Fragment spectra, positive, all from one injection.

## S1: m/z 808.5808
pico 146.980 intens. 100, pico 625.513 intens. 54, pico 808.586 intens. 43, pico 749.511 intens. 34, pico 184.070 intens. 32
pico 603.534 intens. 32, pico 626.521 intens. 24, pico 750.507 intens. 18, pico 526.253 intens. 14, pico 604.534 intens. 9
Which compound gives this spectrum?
Composition C44H84NNaO8P+; not identified further. Likely class: Glycerophospholipids. RT = 9.0 min.
Peaks: 808.586: C44H84NNaO8P+ (precursor) | 749.511: C41H75NaO8P+ (loss of C3H9N) | 526.253: C24H42NNaO8P+ | 146.980: C2H5NaO4P+

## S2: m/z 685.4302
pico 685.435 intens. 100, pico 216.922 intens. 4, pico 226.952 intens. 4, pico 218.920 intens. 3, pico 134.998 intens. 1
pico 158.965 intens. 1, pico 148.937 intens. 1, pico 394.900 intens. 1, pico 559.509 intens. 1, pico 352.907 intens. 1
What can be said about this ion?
Composition C42H63NaO4P+; not identified further. This ion alone may not settle the call. RT = 9.9 min

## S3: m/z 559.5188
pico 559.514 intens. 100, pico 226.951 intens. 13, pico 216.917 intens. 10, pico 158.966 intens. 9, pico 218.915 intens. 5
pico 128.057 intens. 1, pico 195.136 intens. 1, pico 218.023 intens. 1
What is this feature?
Likely inorganic or metal-containing ion. RT = 9.8 min

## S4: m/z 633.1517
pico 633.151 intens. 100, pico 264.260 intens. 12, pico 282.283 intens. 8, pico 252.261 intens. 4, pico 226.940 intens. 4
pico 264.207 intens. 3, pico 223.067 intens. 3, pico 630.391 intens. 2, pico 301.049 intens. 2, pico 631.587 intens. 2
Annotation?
Likely siloxane background ion. A better scan would help confirm this. RT = 8.2 min

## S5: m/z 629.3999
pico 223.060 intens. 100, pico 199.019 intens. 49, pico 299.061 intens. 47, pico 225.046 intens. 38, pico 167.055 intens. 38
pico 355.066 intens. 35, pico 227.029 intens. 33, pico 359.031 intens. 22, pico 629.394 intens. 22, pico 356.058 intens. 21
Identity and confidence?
Composition C35H58NaO8+; not identified further. A better scan would help confirm this. RT = 8.2 min

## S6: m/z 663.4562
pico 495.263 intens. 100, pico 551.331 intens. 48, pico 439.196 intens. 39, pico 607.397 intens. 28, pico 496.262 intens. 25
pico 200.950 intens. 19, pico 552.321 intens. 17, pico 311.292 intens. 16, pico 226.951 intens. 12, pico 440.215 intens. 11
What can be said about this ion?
Ion formula probably C42H64O4P+. RT = 9.9 min

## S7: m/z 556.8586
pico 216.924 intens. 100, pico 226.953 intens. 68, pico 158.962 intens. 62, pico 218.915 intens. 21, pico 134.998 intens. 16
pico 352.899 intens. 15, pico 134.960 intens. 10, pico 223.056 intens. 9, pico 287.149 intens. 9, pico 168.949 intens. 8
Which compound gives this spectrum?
Likely inorganic or metal-containing ion. RT = 9.9 min

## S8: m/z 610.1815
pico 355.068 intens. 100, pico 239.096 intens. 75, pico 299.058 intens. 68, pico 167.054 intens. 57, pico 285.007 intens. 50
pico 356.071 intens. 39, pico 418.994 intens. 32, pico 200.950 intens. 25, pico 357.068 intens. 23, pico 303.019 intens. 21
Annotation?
Likely siloxane background ion. RT = 9.8 min

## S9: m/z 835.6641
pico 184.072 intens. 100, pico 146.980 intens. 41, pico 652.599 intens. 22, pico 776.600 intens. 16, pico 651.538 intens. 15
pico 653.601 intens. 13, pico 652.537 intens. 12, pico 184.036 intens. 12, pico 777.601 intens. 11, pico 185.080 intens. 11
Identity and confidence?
C49H92N2O6P+; most likely C49H91N2O6P as [M+H]+. No structure assigned. Likely class: Sphingolipids. RT = 8.5 min.
Peaks: 652.599: C44H78NO2+ | 652.537: C39H75NO4P+ | 651.538: C35H76N2O6P+ | 184.072: C5H15NO4P+ | 184.036: C4H11NO5P+

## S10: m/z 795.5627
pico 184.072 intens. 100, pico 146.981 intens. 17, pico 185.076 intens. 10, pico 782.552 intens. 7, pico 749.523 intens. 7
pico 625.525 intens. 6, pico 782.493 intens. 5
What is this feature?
C44H80N2O8P+; most likely C44H76NO8P as [M+NH4]+. No structure assigned. RT = 7.9 min.
Peaks: 749.523: C42H74N2O7P+ (loss of C2H6O) | 184.072: C5H15NO4P+

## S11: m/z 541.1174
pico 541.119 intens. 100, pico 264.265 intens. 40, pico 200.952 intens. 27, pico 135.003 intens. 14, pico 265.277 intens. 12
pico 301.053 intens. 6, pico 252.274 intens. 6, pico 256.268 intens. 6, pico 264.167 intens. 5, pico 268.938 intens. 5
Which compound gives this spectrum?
Likely siloxane background ion. A better scan would help confirm this. RT = 9.4 min

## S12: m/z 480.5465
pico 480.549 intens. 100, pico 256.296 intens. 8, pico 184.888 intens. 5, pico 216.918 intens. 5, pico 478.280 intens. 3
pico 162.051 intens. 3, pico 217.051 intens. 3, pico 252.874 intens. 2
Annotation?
Ion formula probably C33H70N+. RT = 9.0 min

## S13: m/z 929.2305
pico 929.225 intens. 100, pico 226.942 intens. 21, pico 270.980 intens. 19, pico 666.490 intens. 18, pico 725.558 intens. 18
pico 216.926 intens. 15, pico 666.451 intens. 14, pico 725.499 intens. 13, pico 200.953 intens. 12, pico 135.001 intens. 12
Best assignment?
Likely siloxane background ion. A better scan would help confirm this. RT = 9.8 min

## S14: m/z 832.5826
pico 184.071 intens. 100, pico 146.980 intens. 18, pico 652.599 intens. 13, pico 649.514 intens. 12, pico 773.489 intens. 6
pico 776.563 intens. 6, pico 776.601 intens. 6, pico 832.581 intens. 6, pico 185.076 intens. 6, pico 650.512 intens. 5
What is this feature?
Tentatively the lipid PC 40:7 (C48H82NO8P, [M+H]+). RT = 8.1 min.
Peaks: 832.581: C48H83NO8P+ (precursor) | 652.599: C44H78NO2+ | 184.071: C5H15NO4P+

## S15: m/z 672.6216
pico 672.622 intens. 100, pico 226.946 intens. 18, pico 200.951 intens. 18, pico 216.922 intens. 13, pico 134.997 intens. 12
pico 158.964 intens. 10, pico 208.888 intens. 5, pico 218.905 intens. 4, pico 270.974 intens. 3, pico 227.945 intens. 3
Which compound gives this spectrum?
Likely inorganic or metal-containing ion. A better scan would help confirm this. RT = 9.7 min

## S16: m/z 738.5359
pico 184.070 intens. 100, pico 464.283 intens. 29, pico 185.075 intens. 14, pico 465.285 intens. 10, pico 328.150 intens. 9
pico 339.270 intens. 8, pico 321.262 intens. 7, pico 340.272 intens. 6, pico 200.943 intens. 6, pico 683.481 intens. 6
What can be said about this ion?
Ion formula probably C42H77NO7P+. A better scan would help confirm this. RT = 8.5 min

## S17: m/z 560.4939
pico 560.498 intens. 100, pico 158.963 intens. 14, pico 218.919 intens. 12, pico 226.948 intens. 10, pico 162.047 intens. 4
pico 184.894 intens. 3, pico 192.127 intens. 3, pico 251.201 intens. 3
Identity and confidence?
Likely inorganic or metal-containing ion. RT = 9.4 min

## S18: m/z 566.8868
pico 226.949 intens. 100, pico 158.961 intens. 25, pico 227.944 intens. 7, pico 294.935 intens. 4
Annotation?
Likely inorganic or metal-containing ion. RT = 9.6 min

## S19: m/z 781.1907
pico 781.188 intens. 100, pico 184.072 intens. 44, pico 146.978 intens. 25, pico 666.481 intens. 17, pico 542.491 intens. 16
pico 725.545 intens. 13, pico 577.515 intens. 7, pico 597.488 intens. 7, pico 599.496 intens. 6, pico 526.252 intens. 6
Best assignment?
Likely siloxane background ion. A better scan would help confirm this. RT = 9.0 min

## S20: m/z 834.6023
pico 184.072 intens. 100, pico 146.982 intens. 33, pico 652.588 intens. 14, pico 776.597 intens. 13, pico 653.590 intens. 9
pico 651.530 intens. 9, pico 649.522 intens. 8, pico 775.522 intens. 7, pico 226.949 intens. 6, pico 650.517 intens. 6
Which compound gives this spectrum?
C48H85NO8P+; most likely C48H84NO8P as [M+H]+. No structure assigned. Likely class: Glycerophospholipids. RT = 8.6 min.
Peaks: 775.522: C45H76O8P+ (loss of C3H9N) | 184.072: C5H15NO4P+

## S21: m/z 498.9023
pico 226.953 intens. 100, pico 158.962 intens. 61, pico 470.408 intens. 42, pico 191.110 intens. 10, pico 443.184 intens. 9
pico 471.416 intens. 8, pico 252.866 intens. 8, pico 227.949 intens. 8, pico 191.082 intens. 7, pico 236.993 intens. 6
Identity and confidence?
Likely inorganic or metal-containing ion. RT = 9.1 min

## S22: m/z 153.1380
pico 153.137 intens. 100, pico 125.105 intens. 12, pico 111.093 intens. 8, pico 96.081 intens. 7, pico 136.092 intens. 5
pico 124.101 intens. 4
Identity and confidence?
Composition C9H17N2+; not identified further. A better scan would help confirm this. RT = 9.0 min

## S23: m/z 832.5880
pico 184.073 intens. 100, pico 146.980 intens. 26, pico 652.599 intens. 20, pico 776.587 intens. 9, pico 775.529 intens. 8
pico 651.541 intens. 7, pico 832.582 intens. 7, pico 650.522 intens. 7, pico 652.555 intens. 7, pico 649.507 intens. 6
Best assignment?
Probably PC 40:7, C48H82NO8P, as [M+H]+. A better scan would help confirm this. RT = 8.5 min.
Peaks: 832.582: C48H83NO8P+ (precursor) | 776.587: C46H83NO6P+ (loss of C2O2) | 775.529: C45H76O8P+ (loss of C3H7N) | 652.599: C44H78NO2+ | 184.073: C5H15NO4P+

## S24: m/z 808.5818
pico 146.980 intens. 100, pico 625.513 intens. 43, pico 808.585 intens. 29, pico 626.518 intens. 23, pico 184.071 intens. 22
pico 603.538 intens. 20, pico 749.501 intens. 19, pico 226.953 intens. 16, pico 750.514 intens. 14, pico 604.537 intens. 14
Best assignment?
Composition C44H84NNaO8P+; not identified further. Likely class: Glycerophospholipids. RT = 9.5 min.
Peaks: 808.585: C44H84NNaO8P+ (precursor) | 749.501: C41H75NaO8P+ (loss of C3H9N) | 146.980: C2H5NaO4P+

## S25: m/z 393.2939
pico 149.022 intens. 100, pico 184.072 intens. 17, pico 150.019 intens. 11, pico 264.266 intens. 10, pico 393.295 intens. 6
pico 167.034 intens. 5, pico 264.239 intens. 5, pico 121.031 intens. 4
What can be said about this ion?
C22H42NaO4+; most likely C22H42O4 as [M+Na]+. No structure assigned. RT = 8.2 min

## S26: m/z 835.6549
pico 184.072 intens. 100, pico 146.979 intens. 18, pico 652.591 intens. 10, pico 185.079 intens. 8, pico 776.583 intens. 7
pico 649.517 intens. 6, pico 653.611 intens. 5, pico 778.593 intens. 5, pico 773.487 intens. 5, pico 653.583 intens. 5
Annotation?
Ion formula probably C47H91N2NaO6P+. The selected precursor is its M+2 isotope peak. RT = 8.0 min

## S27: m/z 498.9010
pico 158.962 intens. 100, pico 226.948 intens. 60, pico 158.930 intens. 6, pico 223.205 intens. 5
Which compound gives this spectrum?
Likely inorganic or metal-containing ion. A better scan would help confirm this. RT = 9.8 min

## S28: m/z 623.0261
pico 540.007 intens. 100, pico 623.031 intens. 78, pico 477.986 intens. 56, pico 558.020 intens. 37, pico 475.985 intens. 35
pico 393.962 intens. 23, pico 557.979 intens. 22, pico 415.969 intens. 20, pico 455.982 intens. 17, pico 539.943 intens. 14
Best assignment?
Likely inorganic or metal-containing ion. A better scan would help confirm this. RT = 8.6 min

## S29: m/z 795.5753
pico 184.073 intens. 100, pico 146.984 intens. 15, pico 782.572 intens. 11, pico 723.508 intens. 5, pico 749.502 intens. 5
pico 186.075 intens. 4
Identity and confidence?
Tentatively the lipid SM 38:2;O2 (C43H85N2O6P, [M+K]+). RT = 7.8 min.
Peaks: 723.508: C40H77KO6P+ (loss of C3H8N2)

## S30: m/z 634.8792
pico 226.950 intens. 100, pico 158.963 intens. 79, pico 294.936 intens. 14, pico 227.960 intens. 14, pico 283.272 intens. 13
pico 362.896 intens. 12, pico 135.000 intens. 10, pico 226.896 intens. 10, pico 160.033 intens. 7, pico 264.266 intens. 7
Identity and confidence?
Likely inorganic or metal-containing ion. RT = 9.9 min

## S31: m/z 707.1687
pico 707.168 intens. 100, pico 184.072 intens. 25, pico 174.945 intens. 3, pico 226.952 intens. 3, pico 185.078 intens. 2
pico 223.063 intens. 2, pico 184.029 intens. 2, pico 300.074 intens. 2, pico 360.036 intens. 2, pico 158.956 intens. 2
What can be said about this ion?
Likely siloxane background ion. A better scan would help confirm this. RT = 8.6 min

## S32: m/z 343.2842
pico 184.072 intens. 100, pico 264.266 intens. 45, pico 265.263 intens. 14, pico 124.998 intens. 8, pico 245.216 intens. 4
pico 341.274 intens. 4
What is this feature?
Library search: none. Formula candidates: C21H35N4+ 0.36. RT = 8.7 min

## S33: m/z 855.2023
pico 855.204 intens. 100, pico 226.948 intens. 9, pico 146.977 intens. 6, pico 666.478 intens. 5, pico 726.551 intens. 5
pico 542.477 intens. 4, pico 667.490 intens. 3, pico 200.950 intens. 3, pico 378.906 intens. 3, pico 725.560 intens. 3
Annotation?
Ion formula probably C42H40NaO18+. A better scan would help confirm this. RT = 9.4 min

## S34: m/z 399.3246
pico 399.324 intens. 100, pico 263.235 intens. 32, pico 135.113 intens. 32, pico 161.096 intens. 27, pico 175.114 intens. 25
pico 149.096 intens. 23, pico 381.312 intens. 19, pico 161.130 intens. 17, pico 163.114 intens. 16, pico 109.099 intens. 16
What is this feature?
Composition C27H43O2+; not identified further. A better scan would help confirm this. RT = 7.4 min

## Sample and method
Source given for the study: animalia
Mass spectrometer: maXis
Preparation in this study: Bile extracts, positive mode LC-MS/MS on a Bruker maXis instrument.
Material: bile
Method: positive mode LC-MS/MS, maXis
Project: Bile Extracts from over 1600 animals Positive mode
